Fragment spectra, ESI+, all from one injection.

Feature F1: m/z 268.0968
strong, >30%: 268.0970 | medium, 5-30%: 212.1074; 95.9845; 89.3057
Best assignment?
Ion formula C16H14NO3+; adduct and structure open. A better scan would help confirm this. Retention 7.6 min.
Structure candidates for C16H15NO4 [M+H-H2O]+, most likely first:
  Coumarin 343, O=C(O)c1cc2cc3c4c(c2oc1=O)CCCN4CCC3: 0.30
  none of these: 0.70

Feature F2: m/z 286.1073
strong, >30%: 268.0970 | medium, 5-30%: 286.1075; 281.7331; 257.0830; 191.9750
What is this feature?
Neutral losses: H2O to 268.0970. Tentatively Coumarin 343, O=C(O)c1cc2cc3c4c(c2oc1=O)CCCN4CCC3 (C16H15NO4, [M+H]+). Retention 7.6 min.
Structure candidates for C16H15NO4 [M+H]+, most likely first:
  Coumarin 343, O=C(O)c1cc2cc3c4c(c2oc1=O)CCCN4CCC3: 0.50
  none of these: 0.50

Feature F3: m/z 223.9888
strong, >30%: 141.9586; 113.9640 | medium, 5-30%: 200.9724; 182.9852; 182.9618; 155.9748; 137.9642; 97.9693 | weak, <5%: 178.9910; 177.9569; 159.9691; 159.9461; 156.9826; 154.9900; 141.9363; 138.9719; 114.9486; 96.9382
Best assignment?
Reads as inorganic or metal-containing ion. Retention 10.0 min.

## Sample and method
Mass spectrometer: Q Exactive
Run type: blank
Project: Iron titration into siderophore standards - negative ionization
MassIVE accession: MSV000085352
